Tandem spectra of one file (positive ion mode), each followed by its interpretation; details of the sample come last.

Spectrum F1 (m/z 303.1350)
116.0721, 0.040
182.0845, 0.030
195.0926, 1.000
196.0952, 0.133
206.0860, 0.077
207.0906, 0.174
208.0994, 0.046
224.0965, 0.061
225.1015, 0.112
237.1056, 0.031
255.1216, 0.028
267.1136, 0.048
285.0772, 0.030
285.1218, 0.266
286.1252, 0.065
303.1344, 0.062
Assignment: Tentative formulas, best first: C16H19N2O4+ (score 0.65, explains 29%). If right, neutral C16H18N2O4, [M+H]+. If C16H19N2O4+: peaks explained: 267.1136 C16H15N2O2+, 195.0926 C13H11N2+. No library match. Retention time: 117 s.

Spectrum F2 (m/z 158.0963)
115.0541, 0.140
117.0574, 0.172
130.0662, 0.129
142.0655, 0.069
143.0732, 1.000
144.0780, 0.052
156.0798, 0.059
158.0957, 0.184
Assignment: C11H12N+; most likely C11H11N as [M+H]+. No structure assigned. (p = 0.78). Retention time: 107 s.
Peaks:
158.0957 C11H12N+ precursor
143.0732 C10H9N+•
142.0655 C10H8N+
130.0662 C9H8N+
117.0574 C8H7N+•
115.0541 C9H7+

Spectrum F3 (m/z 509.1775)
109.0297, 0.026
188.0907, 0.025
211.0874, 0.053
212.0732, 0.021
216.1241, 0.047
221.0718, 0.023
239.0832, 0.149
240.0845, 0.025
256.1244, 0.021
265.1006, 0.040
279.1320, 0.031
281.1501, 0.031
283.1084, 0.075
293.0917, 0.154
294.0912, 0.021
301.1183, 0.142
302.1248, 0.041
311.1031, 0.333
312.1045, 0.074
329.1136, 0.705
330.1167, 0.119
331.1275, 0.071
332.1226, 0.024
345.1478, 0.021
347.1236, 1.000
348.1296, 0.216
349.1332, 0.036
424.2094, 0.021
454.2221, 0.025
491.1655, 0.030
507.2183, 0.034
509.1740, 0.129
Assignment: Neutral losses: C6H10O5 to 347.1236, C6H12O6 to 329.1136. No formula scored well. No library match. Retention time: 158 s.

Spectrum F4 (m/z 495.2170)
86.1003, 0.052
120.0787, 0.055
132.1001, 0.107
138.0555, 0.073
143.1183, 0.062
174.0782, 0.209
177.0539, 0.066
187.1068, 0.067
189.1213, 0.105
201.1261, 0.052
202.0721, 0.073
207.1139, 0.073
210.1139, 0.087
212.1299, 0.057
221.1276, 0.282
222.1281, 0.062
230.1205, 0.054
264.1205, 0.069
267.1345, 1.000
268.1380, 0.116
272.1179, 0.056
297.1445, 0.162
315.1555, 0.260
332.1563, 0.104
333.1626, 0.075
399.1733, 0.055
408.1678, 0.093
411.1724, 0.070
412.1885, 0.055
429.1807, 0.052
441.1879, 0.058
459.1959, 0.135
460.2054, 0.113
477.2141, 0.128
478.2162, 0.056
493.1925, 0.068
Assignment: Neutral losses: 2 H2O to 459.1959. Fragments with one fitting formula: 174.0782 C8H8N5+, 143.1183 C7H15N2O+, 138.0555 C7H8NO2+. No formula scored well. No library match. Retention time: 149 s.

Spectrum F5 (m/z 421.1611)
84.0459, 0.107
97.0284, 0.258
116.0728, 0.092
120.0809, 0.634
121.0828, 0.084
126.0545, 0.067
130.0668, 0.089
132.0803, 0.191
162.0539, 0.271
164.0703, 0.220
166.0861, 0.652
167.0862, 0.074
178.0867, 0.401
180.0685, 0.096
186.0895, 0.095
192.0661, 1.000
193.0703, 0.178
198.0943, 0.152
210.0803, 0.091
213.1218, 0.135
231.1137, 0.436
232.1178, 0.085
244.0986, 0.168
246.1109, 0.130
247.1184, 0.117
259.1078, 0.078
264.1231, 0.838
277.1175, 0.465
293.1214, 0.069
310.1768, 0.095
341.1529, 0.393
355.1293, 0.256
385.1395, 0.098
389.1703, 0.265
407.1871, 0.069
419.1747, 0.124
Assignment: Fragments with one fitting formula: 167.0862 C13H11+, 120.0809 C8H10N+, 97.0284 C5H5O2+. Often a marker: 120.0809 (phenylalanine immonium); isomers are possible. No formula scored well. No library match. Retention time: 152 s.

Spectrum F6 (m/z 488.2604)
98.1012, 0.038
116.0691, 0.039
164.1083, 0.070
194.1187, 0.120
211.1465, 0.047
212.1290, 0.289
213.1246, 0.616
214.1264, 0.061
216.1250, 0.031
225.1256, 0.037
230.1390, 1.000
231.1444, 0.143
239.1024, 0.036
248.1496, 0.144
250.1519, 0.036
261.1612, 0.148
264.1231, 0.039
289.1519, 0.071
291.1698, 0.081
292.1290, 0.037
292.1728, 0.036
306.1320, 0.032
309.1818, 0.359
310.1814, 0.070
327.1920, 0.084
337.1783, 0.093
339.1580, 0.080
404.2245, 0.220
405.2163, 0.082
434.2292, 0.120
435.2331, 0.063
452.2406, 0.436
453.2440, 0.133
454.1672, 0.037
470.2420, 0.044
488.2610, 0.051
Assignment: C22H38N3O9+; most likely C22H37N3O9 as [M+H]+. No structure assigned. (p = 0.81). Retention time: 113 s.
Chance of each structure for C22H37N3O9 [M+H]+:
CC(C)CC(NCC(=O)C(O)C(O)C(O)CO)C(=O)N1CCCC1C(=O)N1CCCC1C(=O)O (in silico) 9%
CCC(C)C(NCC(=O)C(O)C(O)C(O)CO)C(=O)N1CCCC1C(=O)N1CCCC1C(=O)O (in silico) 5%
other 86%
Peaks:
488.2610 C22H38N3O9+ precursor
452.2406 C22H34N3O7+
434.2292 C22H32N3O6+
327.1920 C16H27N2O5+
310.1814 C20H24NO2+
309.1818 C16H25N2O4+
261.1612 C15H21N2O2+
248.1496 C11H22NO5+
230.1390 C11H20NO4+
213.1246 C10H17N2O3+
212.1290 C11H18NO3+
194.1187 C11H16NO2+
164.1083 C10H14NO+

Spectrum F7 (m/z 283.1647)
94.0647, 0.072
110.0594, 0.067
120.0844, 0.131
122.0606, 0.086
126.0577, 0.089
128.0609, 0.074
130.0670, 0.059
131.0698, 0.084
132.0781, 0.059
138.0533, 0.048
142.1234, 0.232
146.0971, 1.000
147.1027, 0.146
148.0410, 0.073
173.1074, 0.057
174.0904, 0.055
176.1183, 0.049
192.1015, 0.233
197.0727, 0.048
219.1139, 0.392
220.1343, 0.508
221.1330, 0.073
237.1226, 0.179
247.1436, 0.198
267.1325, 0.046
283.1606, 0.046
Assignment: Ion formula probably C14H23N2O4+. (p = 0.70). Retention time: 100 s.
Peaks:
220.1343 C13H18NO2+
219.1139 C12H15N2O2+
192.1015 C11H14NO2+
173.1074 C11H13N2+
146.0971 C10H12N+
142.1234 C8H16NO+
131.0698 C6H11O3+
122.0606 C7H8NO+
110.0594 C6H8NO+
94.0647 C6H8N+

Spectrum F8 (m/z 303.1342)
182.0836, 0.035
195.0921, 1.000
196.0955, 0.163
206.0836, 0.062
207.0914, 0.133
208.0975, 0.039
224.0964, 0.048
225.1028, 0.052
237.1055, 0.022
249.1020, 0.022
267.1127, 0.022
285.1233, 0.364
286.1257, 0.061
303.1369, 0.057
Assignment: [M+H]+ of C16H18N2O4; best candidate, uncertain: Aspergillspin B, OCC(O)C(O)CC(O)c1nccc2c1[nH]c1ccccc12. Class: Harmala alkaloids. (p = 0.63). Retention time: 119 s.
Chance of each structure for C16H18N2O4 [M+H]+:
Aspergillspin B, OCC(O)C(O)CC(O)c1nccc2c1[nH]c1ccccc12 63%
other 37%
Peaks:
303.1369 C16H19N2O4+ precursor
285.1233 C16H17N2O3+
225.1028 C14H13N2O+
207.0914 C14H11N2+
195.0921 C13H11N2+

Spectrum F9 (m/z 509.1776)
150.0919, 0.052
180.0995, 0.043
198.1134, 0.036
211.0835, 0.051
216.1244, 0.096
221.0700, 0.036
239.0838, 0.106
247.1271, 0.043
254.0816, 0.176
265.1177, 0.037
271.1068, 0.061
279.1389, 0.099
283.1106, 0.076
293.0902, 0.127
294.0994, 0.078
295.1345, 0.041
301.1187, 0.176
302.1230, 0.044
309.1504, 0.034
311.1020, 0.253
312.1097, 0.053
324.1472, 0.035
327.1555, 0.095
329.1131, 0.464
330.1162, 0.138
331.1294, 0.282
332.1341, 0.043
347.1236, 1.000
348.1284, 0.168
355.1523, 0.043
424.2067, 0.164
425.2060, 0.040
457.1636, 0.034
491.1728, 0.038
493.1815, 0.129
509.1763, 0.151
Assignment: Neutral losses: C6H10O5 to 347.1236, C6H12O6 to 329.1131. Fragments with one fitting formula: 150.0919 C9H12NO+. No formula scored well. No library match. Retention time: 153 s.

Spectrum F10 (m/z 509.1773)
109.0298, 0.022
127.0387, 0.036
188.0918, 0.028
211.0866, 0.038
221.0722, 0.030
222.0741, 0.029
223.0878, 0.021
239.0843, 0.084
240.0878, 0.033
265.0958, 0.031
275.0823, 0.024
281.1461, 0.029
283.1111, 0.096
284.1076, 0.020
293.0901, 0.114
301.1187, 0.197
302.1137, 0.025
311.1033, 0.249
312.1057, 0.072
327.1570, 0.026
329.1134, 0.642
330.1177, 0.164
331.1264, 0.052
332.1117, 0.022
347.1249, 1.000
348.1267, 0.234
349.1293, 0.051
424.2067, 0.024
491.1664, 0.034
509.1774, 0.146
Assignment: Neutral losses: C6H10O5 to 347.1249, C6H12O6 to 329.1134. No formula scored well. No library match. Retention time: 160 s.

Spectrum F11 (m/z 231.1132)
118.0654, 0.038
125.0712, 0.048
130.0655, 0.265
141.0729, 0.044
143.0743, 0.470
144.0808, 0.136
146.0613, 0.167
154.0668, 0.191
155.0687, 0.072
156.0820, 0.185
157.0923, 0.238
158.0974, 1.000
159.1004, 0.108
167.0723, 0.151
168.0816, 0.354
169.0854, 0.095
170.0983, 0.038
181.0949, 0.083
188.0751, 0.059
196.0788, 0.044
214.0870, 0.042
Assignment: Likely Tetrahydroharman-3-carboxylic acid, CC1NC(C(=O)O)Cc2c1[nH]c1ccccc21 (C13H14N2O2, [M+H]+). A better scan would help confirm this. (p = 0.80). Retention time: 145 s.
Chance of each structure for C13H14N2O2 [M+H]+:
Tetrahydroharman-3-carboxylic acid, CC1NC(C(=O)O)Cc2c1[nH]c1ccccc21 80%
other 20%
Peaks:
214.0870 C13H12NO2+
168.0816 C12H10N+
158.0974 C11H12N+
156.0820 C11H10N+
146.0613 C9H8NO+
144.0808 C10H10N+
143.0743 C10H9N+•
130.0655 C9H8N+ indolylmethyl (quinolinium)
125.0712 C6H9N2O+

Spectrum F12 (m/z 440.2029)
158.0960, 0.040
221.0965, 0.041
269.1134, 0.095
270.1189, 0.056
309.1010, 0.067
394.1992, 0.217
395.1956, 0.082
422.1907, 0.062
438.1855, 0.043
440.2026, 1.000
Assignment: Tentative formulas, best first: C20H30N3O8+ (score 0.46, explains 73%). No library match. Retention time: 149 s.

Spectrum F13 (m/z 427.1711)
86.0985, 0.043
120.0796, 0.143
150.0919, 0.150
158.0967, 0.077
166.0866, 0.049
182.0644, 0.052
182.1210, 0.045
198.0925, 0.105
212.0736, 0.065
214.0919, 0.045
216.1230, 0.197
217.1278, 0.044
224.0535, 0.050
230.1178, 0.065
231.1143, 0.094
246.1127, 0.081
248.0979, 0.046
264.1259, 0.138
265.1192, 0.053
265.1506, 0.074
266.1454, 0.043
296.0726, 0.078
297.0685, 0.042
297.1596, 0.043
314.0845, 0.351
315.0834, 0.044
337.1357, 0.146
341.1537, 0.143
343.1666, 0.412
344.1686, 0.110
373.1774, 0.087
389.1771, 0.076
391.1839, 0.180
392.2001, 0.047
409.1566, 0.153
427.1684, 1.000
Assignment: Neutral losses: C6H10O5 to 265.1192. Fragments with one fitting formula: 158.0967 C11H12N+, 150.0919 C9H12NO+. No formula scored well. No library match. Retention time: 105 s.

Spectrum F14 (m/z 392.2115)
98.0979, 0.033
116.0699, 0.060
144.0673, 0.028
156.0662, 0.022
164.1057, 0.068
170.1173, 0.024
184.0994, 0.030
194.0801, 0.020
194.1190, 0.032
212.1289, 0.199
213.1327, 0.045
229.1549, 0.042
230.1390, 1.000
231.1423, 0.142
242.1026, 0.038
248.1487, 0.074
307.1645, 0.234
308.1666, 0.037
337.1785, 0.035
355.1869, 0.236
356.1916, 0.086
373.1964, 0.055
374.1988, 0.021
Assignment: No formula scored well. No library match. Retention time: 108 s.

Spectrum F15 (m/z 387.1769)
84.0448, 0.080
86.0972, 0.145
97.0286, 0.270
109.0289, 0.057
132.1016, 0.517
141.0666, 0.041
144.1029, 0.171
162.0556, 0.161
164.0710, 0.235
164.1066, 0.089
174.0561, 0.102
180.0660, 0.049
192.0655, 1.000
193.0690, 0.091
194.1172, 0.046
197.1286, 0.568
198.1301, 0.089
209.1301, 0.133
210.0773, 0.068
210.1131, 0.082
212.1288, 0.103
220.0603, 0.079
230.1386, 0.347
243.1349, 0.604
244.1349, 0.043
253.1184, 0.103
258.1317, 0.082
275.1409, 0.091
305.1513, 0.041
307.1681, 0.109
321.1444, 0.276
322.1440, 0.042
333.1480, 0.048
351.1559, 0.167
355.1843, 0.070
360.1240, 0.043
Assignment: Ion formula probably C17H27N2O8+. (p = 0.64). Retention time: 111 s.
Peaks:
351.1559 C17H23N2O6+
305.1513 C16H21N2O4+
253.1184 C12H17N2O4+
244.1349 C15H18NO2+
243.1349 C11H19N2O4+
230.1386 C11H20NO4+
212.1288 C11H18NO3+
210.1131 C11H16NO3+
210.0773 C10H12NO4+
197.1286 C10H17N2O2+
194.1172 C11H16NO2+
192.0655 C10H10NO3+
180.0660 C9H10NO3+
174.0561 C10H8NO2+
164.1066 C10H14NO+
164.0710 C9H10NO2+
162.0556 C9H8NO2+
144.1029 C7H14NO2+
141.0666 C6H9N2O2+
132.1016 C6H14NO2+
109.0289 C6H5O2+
97.0286 C5H5O2+
86.0972 C5H12N+
84.0448 C4H6NO+

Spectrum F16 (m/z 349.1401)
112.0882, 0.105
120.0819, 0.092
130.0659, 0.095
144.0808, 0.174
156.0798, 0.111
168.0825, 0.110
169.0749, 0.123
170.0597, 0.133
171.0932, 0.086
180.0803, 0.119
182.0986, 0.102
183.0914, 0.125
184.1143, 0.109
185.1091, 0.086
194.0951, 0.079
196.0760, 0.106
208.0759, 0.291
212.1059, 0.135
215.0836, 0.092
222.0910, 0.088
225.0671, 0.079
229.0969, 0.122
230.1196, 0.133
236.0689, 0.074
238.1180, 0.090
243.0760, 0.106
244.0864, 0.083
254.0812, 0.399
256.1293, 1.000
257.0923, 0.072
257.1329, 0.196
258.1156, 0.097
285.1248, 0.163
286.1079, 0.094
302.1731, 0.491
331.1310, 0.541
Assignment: C17H21N2O6+; most likely C17H20N2O6 as [M+H]+. No structure assigned. Retention time: 135 s.

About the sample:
Source given for the study: food metagenome
MS platform: maXis
Sample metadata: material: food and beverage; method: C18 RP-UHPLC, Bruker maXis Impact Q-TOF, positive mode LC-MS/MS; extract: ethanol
Project: Global Foodomics dataset 3500
